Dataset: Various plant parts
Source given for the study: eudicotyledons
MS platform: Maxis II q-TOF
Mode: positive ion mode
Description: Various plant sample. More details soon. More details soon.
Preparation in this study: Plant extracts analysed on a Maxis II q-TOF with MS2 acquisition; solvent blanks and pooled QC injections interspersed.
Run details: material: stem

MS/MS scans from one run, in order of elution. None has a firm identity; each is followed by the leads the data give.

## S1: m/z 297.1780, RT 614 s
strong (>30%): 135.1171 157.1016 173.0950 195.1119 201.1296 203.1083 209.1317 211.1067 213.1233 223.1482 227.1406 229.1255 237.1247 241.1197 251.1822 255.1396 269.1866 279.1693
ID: Likely calcium adduct ion: CaC18H27N+. Estimated probability 0.52.

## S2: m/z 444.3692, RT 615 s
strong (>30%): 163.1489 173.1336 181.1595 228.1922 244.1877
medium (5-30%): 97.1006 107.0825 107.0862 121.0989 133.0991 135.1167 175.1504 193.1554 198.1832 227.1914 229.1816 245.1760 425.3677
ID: Small ions: 163.1489 C12H19+, 107.0862 C8H11+, 97.1006 C7H13+.

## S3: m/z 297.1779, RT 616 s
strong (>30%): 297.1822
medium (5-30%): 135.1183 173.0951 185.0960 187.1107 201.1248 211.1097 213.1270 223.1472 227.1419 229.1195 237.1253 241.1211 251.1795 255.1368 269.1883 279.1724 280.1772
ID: Likely calcium adduct ion: CaC18H27N+. Estimated probability 0.52.

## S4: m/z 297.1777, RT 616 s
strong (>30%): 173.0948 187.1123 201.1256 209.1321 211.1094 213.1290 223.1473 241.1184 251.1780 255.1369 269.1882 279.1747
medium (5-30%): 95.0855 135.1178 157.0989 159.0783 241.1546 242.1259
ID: Likely calcium adduct ion: CaC18H27N+. Estimated probability 0.52.

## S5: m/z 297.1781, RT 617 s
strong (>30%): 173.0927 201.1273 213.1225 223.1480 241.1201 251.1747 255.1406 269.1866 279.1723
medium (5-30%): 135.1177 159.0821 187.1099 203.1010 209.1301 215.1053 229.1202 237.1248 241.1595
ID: Mass differences fit CH2O2 to 251.1747. Tentative formulas, best first: C15H25N2O4+, score 0.41.

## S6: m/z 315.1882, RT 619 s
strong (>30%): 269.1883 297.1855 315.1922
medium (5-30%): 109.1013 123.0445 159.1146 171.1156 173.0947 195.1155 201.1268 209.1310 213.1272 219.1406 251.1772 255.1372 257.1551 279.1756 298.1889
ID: Likely calcium adduct ion: CaC15H33NOS+. Estimated probability 0.57.

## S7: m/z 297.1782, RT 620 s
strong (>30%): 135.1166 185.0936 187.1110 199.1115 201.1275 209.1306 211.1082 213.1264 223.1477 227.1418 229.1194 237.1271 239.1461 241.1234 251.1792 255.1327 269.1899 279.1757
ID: Likely calcium adduct ion: CaC18H27N+. Estimated probability 0.52.

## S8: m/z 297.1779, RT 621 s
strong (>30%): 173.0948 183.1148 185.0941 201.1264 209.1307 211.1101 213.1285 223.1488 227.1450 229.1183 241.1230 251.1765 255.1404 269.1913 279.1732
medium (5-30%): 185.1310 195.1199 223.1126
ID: Likely calcium adduct ion: CaC18H27N+. Estimated probability 0.52.

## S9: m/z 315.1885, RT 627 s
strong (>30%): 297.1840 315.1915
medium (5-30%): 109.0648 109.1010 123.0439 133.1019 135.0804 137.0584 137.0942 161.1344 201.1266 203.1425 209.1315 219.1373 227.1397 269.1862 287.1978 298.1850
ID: Likely calcium adduct ion: CaC15H33NOS+. Estimated probability 0.57.

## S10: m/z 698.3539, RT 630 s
strong (>30%): 124.0387 [C6H6NO2+] 175.1103 [C12H15O+] 277.1572 [C20H21O+] 295.1678 [C20H23O2+] 418.1999 [C26H28NO4+] 506.2504 [C30H36NO6+ (C8H16O5 lost)] 532.2664 [C32H38NO6+ (C6H14O5 lost)] 610.3163
medium (5-30%): 97.0641 [C6H9O+] 133.0646 [C9H9O+] 278.1585 296.1713 313.1755 [C20H25O3+] 383.2166 [C24H31O4+] 419.2019 436.2076 488.2390 [C30H34NO5+] 611.3203
ID: Tentative composition C38H52NO11+. Estimated probability 0.51.

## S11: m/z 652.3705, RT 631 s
strong (>30%): 277.1571 [C20H21O+] 295.1680 [C20H23O2+] 337.1779 [C22H25O3+] 443.2403 [C26H35O6+]
medium (5-30%): 97.0641 [C6H9O+] 183.1171 [C14H15+] 249.1652 [C19H21+] 267.1730 [C19H23O+] 278.1610 296.1723 313.1793 [C20H25O3+] 338.1835 355.1867 [C22H27O4+] 365.2101 366.2135 383.2184 [C24H31O4+] 425.2292 444.2446
ID: C34H54NO11+; most likely C34H50O11 as [M+NH4]+. No structure assigned. Estimated probability 0.81.

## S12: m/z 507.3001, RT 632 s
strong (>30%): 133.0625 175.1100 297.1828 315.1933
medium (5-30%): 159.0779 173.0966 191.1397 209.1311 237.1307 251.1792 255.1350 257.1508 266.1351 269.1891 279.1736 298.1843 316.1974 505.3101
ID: No annotation.

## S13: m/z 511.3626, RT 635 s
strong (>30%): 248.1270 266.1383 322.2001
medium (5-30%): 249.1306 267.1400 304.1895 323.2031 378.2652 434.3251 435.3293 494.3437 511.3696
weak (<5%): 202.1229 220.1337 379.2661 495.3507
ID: No annotation.

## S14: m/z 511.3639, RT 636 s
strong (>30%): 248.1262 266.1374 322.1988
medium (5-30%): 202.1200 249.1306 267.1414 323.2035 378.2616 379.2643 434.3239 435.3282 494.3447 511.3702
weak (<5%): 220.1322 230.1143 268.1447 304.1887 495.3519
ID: Tentative formulas, best first: C29H51O7+, score 0.42.

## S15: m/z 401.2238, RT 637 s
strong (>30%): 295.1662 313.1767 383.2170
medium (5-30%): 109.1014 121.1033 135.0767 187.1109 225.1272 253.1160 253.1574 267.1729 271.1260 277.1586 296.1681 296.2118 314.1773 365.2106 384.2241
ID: Tentative formulas, best first: C24H34O3P+, score 0.27; C19H33N2O7+, score 0.14.

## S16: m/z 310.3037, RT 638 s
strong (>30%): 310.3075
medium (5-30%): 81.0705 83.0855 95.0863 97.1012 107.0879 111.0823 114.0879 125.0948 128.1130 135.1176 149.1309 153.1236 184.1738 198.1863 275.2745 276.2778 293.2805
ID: Small ions: 97.1012 C7H13+, 95.0863 C7H11+, 83.0855 C6H11+, 81.0705 C6H9+.

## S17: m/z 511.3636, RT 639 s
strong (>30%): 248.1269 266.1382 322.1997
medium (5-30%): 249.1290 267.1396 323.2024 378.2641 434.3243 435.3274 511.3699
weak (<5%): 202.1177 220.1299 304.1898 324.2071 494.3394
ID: Tentative formulas, best first: C29H51O7+, score 0.61; C30H47N4O3+, score 0.27. The first would be C29H50O7 as [M+H]+.

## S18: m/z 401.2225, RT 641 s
strong (>30%): 295.1677 313.1784 383.2181
medium (5-30%): 137.0956 [C9H13O+] 161.0971 [C11H13O+] 173.0954 187.1145 199.1100 201.1260 225.1258 253.1199 267.1712 277.1602 [C20H21O+ (C4H9N2NaO lost)] 285.1882 296.1700 314.1833 365.2072 384.2241
ID: Tentative composition C24H30N2NaO2+. Another ion of the same compound would help confirm this. Estimated probability 0.84.

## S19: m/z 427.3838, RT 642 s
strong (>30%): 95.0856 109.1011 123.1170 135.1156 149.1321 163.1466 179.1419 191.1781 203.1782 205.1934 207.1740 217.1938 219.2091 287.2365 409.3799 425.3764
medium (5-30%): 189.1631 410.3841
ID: No confident match or formula.

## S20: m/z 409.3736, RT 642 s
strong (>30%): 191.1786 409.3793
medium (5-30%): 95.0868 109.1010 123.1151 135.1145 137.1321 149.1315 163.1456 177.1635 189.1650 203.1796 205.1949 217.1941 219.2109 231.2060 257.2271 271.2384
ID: Small ions: 95.0868 C7H11+.

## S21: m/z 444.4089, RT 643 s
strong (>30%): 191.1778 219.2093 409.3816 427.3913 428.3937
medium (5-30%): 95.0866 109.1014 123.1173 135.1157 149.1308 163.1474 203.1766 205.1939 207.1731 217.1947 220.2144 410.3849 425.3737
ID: Small ions: 123.1173 C9H15+, 95.0866 C7H11+.

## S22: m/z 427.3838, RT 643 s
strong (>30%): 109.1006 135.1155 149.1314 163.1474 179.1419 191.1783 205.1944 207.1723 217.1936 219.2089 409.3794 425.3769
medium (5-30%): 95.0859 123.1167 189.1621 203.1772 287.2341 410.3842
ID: Small ions: 95.0859 C7H11+.

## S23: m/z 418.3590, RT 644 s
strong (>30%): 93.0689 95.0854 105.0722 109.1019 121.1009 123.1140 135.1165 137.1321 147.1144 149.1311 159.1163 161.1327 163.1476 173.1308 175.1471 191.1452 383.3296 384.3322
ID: Small ions: 109.1019 C8H13+. Tentative formulas, best first: C22H48N3O4+, score 0.28.

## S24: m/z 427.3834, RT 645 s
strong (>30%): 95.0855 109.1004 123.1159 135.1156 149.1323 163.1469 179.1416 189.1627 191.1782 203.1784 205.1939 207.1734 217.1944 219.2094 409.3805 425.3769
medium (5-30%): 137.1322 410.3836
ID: Unknown.

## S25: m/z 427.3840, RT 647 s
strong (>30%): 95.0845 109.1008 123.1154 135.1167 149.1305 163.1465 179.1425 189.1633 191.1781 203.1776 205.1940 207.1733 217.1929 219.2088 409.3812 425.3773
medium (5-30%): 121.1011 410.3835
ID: No annotation.
